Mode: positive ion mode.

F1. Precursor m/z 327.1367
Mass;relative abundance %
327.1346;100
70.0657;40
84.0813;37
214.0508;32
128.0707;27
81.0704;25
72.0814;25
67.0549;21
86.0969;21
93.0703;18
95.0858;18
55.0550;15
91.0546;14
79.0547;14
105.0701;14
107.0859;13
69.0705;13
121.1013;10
Fragments with one fitting formula: 121.1013 C9H13+, 107.0859 C8H11+, 105.0701 C8H9+, 95.0858 C7H11+, 93.0703 C7H9+, 91.0546 C7H7+, 86.0969 C5H12N+, 84.0813 C5H10N+, 81.0704 C6H9+, 79.0547 C6H7+, 72.0814 C4H10N+, 70.0657 C4H8N+, 69.0705 C5H9+, 67.0549 C5H7+, 55.0550 C4H7+. Possible markers: 91.0546 (benzyl or tropylium), 86.0969 (leucine or isoleucine immonium), 84.0813 (lysine or pipecolate immonium). No formula scored well. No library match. Eluted at 146 s.

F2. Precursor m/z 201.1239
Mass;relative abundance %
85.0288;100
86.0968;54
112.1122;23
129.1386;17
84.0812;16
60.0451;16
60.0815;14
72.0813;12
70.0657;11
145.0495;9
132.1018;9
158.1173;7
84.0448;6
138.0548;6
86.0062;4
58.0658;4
Best ion formula, uncertain: C9H17N2O3+. Possibly formed in the source. Confidence 0.77. Eluted at 35 s.
Annotated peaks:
  58.0658 C3H8N+
  60.0451 C2H6NO+
  60.0815 C3H10N+
  70.0657 C4H8N+
  72.0813 C4H10N+
  84.0448 C4H6NO+
  84.0812 C5H10N+
  85.0288 C4H5O2+
  86.0968 C5H12N+
  112.1122 C7H14N+ (loss of C2H3NO3)
  129.1386 C7H17N2+ (loss of C2O3)
  132.1018 C6H14NO2+ (loss of C3H3NO)
  138.0548 C7H8NO2+ (loss of C2H9NO)
  158.1173 C8H16NO2+ (loss of HNCO)

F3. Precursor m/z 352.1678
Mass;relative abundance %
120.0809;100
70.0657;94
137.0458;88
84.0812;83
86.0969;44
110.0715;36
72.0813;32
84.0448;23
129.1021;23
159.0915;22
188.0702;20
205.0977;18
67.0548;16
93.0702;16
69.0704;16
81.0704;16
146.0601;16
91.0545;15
Fragments with one fitting formula: 159.0915 C10H11N2+, 120.0809 C8H10N+, 110.0715 C5H8N3+, 93.0702 C7H9+, 91.0545 C7H7+, 86.0969 C5H12N+, 84.0812 C5H10N+, 84.0448 C4H6NO+, 81.0704 C6H9+, 72.0813 C4H10N+, 70.0657 C4H8N+, 69.0704 C5H9+, 67.0548 C5H7+. Possible markers: 159.0915 (tryptophan immonium), 120.0809 (phenylalanine immonium), 110.0715 (histidine immonium). No formula scored well. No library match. Eluted at 143 s.

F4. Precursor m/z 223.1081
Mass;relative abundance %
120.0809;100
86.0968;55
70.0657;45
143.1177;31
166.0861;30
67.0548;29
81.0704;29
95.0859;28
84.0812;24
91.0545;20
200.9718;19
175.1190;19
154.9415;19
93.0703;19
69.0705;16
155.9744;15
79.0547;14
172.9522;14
[M+H]+ of C11H14N2O3; probably Glycyl-phenylalanine, NCC(=O)NC(Cc1ccccc1)C(=O)O or a near isomer. Confidence 0.78. Eluted at 93 s.
Candidates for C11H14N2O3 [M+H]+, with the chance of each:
  Glycyl-phenylalanine, NCC(=O)NC(Cc1ccccc1)C(=O)O, p=78%
  not listed, p=22%
Annotated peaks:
  67.0548 C5H7+
  69.0705 C5H9+
  70.0657 C4H8N+
  79.0547 C6H7+
  81.0704 C6H9+
  84.0812 C5H10N+
  86.0968 C5H12N+
  91.0545 C7H7+
  93.0703 C7H9+
  95.0859 C7H11+
  120.0809 C8H10N+
  166.0861 C9H12NO2+ (loss of C2H3NO)

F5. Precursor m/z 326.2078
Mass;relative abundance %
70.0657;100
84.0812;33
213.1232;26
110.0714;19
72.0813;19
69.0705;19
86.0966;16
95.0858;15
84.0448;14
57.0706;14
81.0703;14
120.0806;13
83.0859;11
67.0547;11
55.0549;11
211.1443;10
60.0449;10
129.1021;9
Best ion formula, uncertain: C16H28N3O4+. Confidence 0.59. Eluted at 113 s.
Candidates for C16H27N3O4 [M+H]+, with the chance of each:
  Ile-Pro-Pro, CCC(C)C(N)C(=O)N1CCCC1C(=O)N1CCCC1C(=O)O, p=40%
  Leu-Pro-Pro, CC(C)CC(N)C(=O)N1CCCC1C(=O)N1CCCC1C(=O)O, p=12%
  not listed, p=48%
Annotated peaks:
  55.0549 C4H7+
  57.0706 C4H9+
  60.0449 C2H6NO+
  67.0547 C5H7+
  69.0705 C5H9+
  70.0657 C4H8N+
  72.0813 C4H10N+
  81.0703 C6H9+
  83.0859 C6H11+
  84.0448 C4H6NO+
  84.0812 C5H10N+
  86.0966 C5H12N+
  95.0858 C7H11+
  110.0714 C5H8N3+
  120.0806 C8H10N+
  129.1021 C6H13N2O+
  211.1443 C11H19N2O2+
  213.1232 C10H17N2O3+

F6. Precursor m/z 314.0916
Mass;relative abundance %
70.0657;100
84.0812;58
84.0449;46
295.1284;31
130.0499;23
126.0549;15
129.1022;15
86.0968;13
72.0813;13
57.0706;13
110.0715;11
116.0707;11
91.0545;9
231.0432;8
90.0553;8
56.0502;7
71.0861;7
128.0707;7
Candidate ion formulas, none certain: C11H16N5O4S+ 0.66. The first would be C11H15N5O4S as [M+H]+. Assuming C11H16N5O4S+: fragment formulas: 231.0432 C8H11N2O4S+, 130.0499 C5H8NO3+, 129.1022 C6H13N2O+, 128.0707 C6H10NO2+, 126.0549 C6H8NO2+, 116.0707 C5H10NO2+, 110.0715 C5H8N3+, 91.0545 C7H7+, 90.0553 C3H8NO2+, 86.0968 C5H12N+, 84.0812 C5H10N+, 84.0449 C4H6NO+, 72.0813 C4H10N+, 71.0861 C5H11+, 70.0657 C4H8N+, 57.0706 C4H9+, 56.0502 C3H6N+. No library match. Eluted at 32 s.

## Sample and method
Species: Mus musculus
MS platform: Q Exactive Plus
Preparation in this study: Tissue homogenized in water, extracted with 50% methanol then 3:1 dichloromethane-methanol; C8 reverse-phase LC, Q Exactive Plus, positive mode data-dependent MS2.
Time: 10 days of treatment
Treatment: vehicle
Health: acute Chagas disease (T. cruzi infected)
Intestine segment position: A
Material: large intestine tissue
Dataset: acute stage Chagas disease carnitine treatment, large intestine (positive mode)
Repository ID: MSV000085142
